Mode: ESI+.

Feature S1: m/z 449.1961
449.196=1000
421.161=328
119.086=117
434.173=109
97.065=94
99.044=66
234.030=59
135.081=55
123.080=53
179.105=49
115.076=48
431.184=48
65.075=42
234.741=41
Best ion formula, uncertain: C27H29O6+. Another ion of the same compound would help confirm this. tR 6.0 min.

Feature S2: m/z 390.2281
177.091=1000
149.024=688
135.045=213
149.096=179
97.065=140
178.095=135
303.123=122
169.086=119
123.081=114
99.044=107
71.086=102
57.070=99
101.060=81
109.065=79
Best ion formula, uncertain: C22H32NO5+. Estimated probability 0.54. tR 6.3 min.
Ranked candidates for C22H28O5 [M+NH4]+: 0.14 Pyrethrin II, C=CC=CCC1=C(C)C(OC(=O)C2C(C=C(C)C(=O)OC)C2(C)C)CC1=O; 0.86 other
Peak assignments: 303.123: C17H19O5+; 177.091: C11H13O2+; 169.086: C9H13O3+; 149.096: C10H13O+; 149.024: C8H5O3+; 135.045: C8H7O2+; 109.065: C7H9O+; 101.060: C5H9O2+; 99.044: C5H7O2+; 97.065: C6H9O+; 71.086: C5H11+; 57.070: C4H9+

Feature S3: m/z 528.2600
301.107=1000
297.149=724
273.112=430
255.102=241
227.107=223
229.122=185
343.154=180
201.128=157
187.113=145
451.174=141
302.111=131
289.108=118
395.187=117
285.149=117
Best ion formula, uncertain: C29H38NO8+. This scan alone may not settle the call. Estimated probability 0.73. tR 6.1 min.
Peak assignments: 395.187: C24H27O5+; 343.154: C20H23O5+; 301.107: C17H17O5+; 297.149: C19H21O3+; 289.108: C16H17O5+; 285.149: C18H21O3+; 273.112: C16H17O4+; 255.102: C16H15O3+; 229.122: C15H17O2+; 227.107: C15H15O2+; 201.128: C14H17O+; 187.113: C13H15O+

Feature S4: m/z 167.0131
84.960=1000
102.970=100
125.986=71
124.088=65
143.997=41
Reads as inorganic or metal-containing ion. Estimated probability 0.80. tR 6.0 min.

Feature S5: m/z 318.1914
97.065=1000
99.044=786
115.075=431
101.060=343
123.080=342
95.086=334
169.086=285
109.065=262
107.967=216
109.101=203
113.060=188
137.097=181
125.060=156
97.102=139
C15H28NO6+; most likely C15H24O6 as [M+NH4]+. No structure assigned. Estimated probability 0.87. tR 6.2 min.
Ranked candidates for C15H24O6 [M+NH4]+: 0.11 CC=COC1C(C2COC(C)(C)O2)OC2OC(C)(C)OC21; 0.89 other
Peak assignments: 169.086: C9H13O3+; 137.097: C9H13O+; 125.060: C7H9O2+; 115.075: C6H11O2+; 113.060: C6H9O2+; 109.101: C8H13+; 109.065: C7H9O+; 101.060: C5H9O2+; 99.044: C5H7O2+; 97.102: C7H13+; 97.065: C6H9O+; 95.086: C7H11+

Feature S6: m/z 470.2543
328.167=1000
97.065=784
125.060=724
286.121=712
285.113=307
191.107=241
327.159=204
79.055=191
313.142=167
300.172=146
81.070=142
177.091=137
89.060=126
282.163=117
C27H36NO6+; most likely C27H32O6 as [M+NH4]+. No structure assigned. Estimated probability 0.89. tR 6.3 min.
Peak assignments: 328.167: C20H24O4+•; 327.159: C20H23O4+; 300.172: C19H24O3+•; 286.121: C17H18O4+•; 285.113: C17H17O4+; 282.163: C19H22O2+•; 191.107: C12H15O2+; 177.091: C11H13O2+; 125.060: C7H9O2+; 97.065: C6H9O+; 81.070: C6H9+; 79.055: C6H7+

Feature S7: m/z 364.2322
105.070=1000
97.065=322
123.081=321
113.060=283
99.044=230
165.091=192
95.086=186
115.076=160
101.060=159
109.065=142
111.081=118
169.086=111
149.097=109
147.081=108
Best ion formula, uncertain: C17H34NO7+. Estimated probability 0.55. tR 6.1 min.
Peak assignments: 169.086: C9H13O3+; 165.091: C10H13O2+; 149.097: C10H13O+; 147.081: C10H11O+; 115.076: C6H11O2+; 113.060: C6H9O2+; 111.081: C7H11O+; 109.065: C7H9O+; 105.070: C8H9+; 101.060: C5H9O2+; 99.044: C5H7O2+; 97.065: C6H9O+; 95.086: C7H11+

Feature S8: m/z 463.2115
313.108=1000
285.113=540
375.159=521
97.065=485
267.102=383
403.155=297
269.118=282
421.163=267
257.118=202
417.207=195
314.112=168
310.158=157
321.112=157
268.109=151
Best ion formula, uncertain: C28H31O6+. Estimated probability 0.81. tR 6.1 min.
Peak assignments: 417.207: C27H29O4+; 403.155: C25H23O5+; 375.159: C24H23O4+; 321.112: C20H17O4+; 313.108: C18H17O5+; 310.158: C20H22O3+•; 285.113: C17H17O4+; 269.118: C17H17O3+; 268.109: C17H16O3+•; 267.102: C17H15O3+; 257.118: C16H17O3+; 97.065: C6H9O+

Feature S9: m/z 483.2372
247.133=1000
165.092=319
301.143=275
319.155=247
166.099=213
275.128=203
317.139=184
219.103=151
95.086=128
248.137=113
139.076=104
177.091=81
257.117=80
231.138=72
Low-mass fragments fit 165.092 C10H13O2+, 139.076 C8H11O2+, 95.086 C7H11+. tR 6.2 min.

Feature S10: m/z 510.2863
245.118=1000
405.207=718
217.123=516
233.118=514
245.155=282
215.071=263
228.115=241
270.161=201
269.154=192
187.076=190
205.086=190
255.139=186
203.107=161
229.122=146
Tentative formulas, best first: C30H40NO6+, score 0.75. If C30H40NO6+: main product ions: 405.207 C26H29O4+, 269.154 C18H21O2+, 255.139 C17H19O2+, 245.155 C16H21O2+, 245.118 C15H17O3+, 233.118 C14H17O3+, 229.122 C15H17O2+, 217.123 C14H17O2+, 215.071 C13H11O3+, 205.086 C12H13O3+, 203.107 C13H15O2+, 187.076 C12H11O2+. tR 6.1 min.

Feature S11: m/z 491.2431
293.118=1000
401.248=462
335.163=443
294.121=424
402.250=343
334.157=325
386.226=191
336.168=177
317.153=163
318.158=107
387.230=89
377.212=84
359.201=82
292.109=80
Best ion formula, uncertain: C30H35O6+. Estimated probability 0.64. tR 6.1 min.
Peak assignments: 401.248: C28H33O2+; 386.226: C27H30O2+•; 377.212: C25H29O3+; 359.201: C25H27O2+; 334.157: C22H22O3+•; 317.153: C22H21O2+; 293.118: C19H17O3+

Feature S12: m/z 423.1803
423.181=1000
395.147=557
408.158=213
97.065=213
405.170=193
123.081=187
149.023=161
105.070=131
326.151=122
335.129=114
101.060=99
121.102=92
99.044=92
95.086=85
Best ion formula, uncertain: C25H27O6+. This scan alone may not settle the call. Estimated probability 0.78. tR 6.0 min.
Peak assignments: 423.181: C25H27O6+ precursor; 408.158: C24H24O6+•; 405.170: C25H25O5+; 335.129: C21H19O4+; 326.151: C20H22O4+•; 149.023: C8H5O3+; 121.102: C9H13+; 105.070: C8H9+; 101.060: C5H9O2+; 99.044: C5H7O2+; 97.065: C6H9O+; 95.086: C7H11+

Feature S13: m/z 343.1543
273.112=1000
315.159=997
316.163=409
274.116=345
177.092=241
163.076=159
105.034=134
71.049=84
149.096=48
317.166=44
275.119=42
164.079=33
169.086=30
Likely Di(propylene glycol) dibenzoate, CC(COCC(C)OC(=O)c1ccccc1)OC(=O)c1ccccc1 or a close isomer (C20H22O5, [M+H]+). Estimated probability 0.75. tR 6.2 min.
Ranked candidates for C20H22O5 [M+H]+: 0.26 Di(propylene glycol) dibenzoate, CC(COCC(C)OC(=O)c1ccccc1)OC(=O)c1ccccc1; 0.13 2-(2-benzoyloxypropoxy)propyl benzoate, CC(COC(=O)c1ccccc1)OCC(C)OC(=O)c1ccccc1; 0.06 3-(3-benzoyloxypropoxy)propyl benzoate, O=C(OCCCOCCCOC(=O)c1ccccc1)c1ccccc1; 0.55 other
Peak assignments: 315.159: C19H23O4+; 273.112: C16H17O4+; 177.092: C11H13O2+; 163.076: C10H11O2+; 149.096: C10H13O+; 105.034: C7H5O+; 71.049: C4H7O+

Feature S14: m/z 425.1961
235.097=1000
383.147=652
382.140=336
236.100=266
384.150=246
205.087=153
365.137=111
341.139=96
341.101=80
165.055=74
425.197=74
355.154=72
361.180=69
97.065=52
Best ion formula, uncertain: C25H29O6+. Another ion of the same compound would help confirm this. tR 5.9 min.

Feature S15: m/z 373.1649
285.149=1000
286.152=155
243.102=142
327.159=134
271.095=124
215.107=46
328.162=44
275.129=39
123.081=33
Best ion formula, uncertain: C21H25O6+. Estimated probability 0.81. tR 6.4 min.
Peak assignments: 327.159: C20H23O4+; 285.149: C18H21O3+; 243.102: C15H15O3+; 215.107: C14H15O2+

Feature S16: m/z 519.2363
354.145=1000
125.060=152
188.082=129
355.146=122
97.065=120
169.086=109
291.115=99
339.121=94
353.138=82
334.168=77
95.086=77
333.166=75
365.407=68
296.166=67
Low-mass fragments fit 125.060 C7H9O2+, 97.065 C6H9O+, 95.086 C7H11+. tR 5.9 min.

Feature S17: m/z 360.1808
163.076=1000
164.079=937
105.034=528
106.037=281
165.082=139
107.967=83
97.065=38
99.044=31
Likely Di(propylene glycol) dibenzoate, CC(COCC(C)OC(=O)c1ccccc1)OC(=O)c1ccccc1 or a close isomer (C20H22O5, [M+NH4]+). Estimated probability 0.77. tR 6.0 min.
Ranked candidates for C20H22O5 [M+NH4]+: 0.30 Di(propylene glycol) dibenzoate, CC(COCC(C)OC(=O)c1ccccc1)OC(=O)c1ccccc1; 0.14 2-(2-benzoyloxypropoxy)propyl benzoate, CC(COC(=O)c1ccccc1)OCC(C)OC(=O)c1ccccc1; 0.05 2-(1-benzoyloxypropan-2-yloxy)propyl benzoate, CC(COC(=O)c1ccccc1)OC(C)COC(=O)c1ccccc1; 0.04 3-(3-benzoyloxypropoxy)propyl benzoate, O=C(OCCCOCCCOC(=O)c1ccccc1)c1ccccc1; 0.47 other
Peak assignments: 163.076: C10H11O2+; 105.034: C7H5O+

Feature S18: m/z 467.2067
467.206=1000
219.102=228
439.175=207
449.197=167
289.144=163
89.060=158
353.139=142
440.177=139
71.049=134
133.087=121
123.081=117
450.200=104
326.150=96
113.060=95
Best ion formula, uncertain: C27H31O7+. Estimated probability 0.66. tR 6.1 min.
Peak assignments: 467.206: C27H31O7+ precursor; 449.197: C27H29O6+; 439.175: C25H27O7+; 353.139: C21H21O5+; 289.144: C17H21O4+; 219.102: C13H15O3+; 113.060: C6H9O2+; 71.049: C4H7O+

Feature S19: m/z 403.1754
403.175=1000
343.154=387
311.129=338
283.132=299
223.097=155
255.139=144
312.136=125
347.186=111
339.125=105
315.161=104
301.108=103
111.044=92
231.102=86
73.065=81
C22H27O7+; most likely C22H26O7 as [M+H]+. No structure assigned. Estimated probability 0.88. tR 5.9 min.
Peak assignments: 403.175: C22H27O7+ precursor; 347.186: C20H27O5+; 343.154: C20H23O5+; 339.125: C20H19O5+; 315.161: C19H23O4+; 312.136: C19H20O4+•; 311.129: C19H19O4+; 301.108: C17H17O5+; 283.132: C18H19O3+; 255.139: C17H19O2+; 231.102: C14H15O3+; 223.097: C12H15O4+; 111.044: C6H7O2+; 73.065: C4H9O+

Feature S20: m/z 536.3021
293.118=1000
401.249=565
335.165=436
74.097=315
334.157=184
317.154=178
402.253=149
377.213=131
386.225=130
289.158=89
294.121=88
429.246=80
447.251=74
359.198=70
Low-mass fragments fit 74.097 C4H12N+. tR 6.1 min.

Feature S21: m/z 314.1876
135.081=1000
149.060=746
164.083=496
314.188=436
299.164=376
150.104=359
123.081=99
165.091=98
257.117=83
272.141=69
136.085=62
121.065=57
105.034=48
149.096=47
Low-mass fragments fit 135.081 C9H11O+, 121.065 C8H9O+. Tentative formulas, best first: C18H24N3O2+, score 0.12. tR 6.2 min.

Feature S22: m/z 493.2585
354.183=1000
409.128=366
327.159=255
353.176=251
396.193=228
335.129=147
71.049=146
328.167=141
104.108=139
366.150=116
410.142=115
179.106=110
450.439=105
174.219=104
Low-mass fragments fit 104.108 C5H14NO+, 71.049 C4H7O+. tR 5.9 min.

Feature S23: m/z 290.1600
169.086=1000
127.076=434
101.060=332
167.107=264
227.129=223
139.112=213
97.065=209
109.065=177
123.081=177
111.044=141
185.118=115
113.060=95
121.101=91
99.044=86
C13H24NO6+; most likely C13H20O6 as [M+NH4]+. No structure assigned. Estimated probability 0.90. tR 6.3 min.
Ranked candidates for C13H20O6 [M+NH4]+: 0.05 6,8-dioxotridecanedioic acid, O=C(O)CCCCC(=O)CC(=O)CCCCC(=O)O; 0.03 CCC1CC(=O)OC(C)CC(=O)OC(C)CC(=O)O1; 0.03 CC(C)(CC(=O)CC(=O)CC(C)(C)C(=O)O)C(=O)O (in silico); 0.89 other
Peak assignments: 227.129: C12H19O4+; 185.118: C10H17O3+; 169.086: C9H13O3+; 167.107: C10H15O2+; 139.112: C9H15O+; 127.076: C7H11O2+; 121.101: C9H13+; 113.060: C6H9O2+; 111.044: C6H7O2+; 109.065: C7H9O+; 101.060: C5H9O2+; 99.044: C5H7O2+; 97.065: C6H9O+

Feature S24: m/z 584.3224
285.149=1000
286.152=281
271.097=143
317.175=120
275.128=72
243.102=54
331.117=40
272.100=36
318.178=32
Best ion formula, uncertain: C33H46NO8+. Estimated probability 0.51. tR 6.4 min.
Peak assignments: 317.175: C19H25O4+; 285.149: C18H21O3+; 275.128: C16H19O4+; 271.097: C16H15O4+; 243.102: C15H15O3+

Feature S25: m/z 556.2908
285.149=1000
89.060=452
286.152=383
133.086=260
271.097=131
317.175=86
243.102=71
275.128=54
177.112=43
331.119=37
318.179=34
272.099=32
Low-mass fragments fit 133.086 C6H13O3+, 89.060 C4H9O2+. tR 6.4 min.

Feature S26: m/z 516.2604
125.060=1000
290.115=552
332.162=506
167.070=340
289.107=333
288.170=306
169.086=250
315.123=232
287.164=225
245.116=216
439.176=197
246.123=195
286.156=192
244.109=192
Low-mass fragments fit 125.060 C7H9O2+. tR 6.0 min.

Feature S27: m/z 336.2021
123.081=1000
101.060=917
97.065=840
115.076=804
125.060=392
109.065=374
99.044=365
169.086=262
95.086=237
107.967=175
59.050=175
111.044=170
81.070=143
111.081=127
C15H30NO7+; most likely C15H26O7 as [M+NH4]+. No structure assigned. Estimated probability 0.87. tR 6.3 min.
Peak assignments: 169.086: C9H13O3+; 125.060: C7H9O2+; 115.076: C6H11O2+; 111.081: C7H11O+; 111.044: C6H7O2+; 109.065: C7H9O+; 101.060: C5H9O2+; 99.044: C5H7O2+; 97.065: C6H9O+; 95.086: C7H11+; 81.070: C6H9+; 59.050: C3H7O+

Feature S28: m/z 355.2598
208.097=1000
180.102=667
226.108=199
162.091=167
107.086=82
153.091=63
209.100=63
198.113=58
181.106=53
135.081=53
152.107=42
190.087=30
C19H35N2O4+; most likely C19H31NO4 as [M+NH4]+. No structure assigned. Estimated probability 0.90. tR 6.3 min.
Peak assignments: 226.108: C11H16NO4+; 198.113: C10H16NO3+; 180.102: C10H14NO2+; 162.091: C10H12NO+; 153.091: C9H13O2+; 152.107: C9H14NO+; 135.081: C9H11O+; 107.086: C8H11+

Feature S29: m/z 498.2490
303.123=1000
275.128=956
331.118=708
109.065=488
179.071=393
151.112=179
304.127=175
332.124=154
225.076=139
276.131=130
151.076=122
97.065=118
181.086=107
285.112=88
Low-mass fragments fit 151.112 C10H15O+, 109.065 C7H9O+, 97.065 C6H9O+. tR 6.3 min.

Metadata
Species: Homo sapiens
Mass spectrometer: Q Exactive
Method: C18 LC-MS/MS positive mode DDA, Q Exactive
Material: tooth crown (enamel and dentin)
Treatment: peroxymonosulfate bleaching
Data set: phase 3 300 human teeth samples
Tags: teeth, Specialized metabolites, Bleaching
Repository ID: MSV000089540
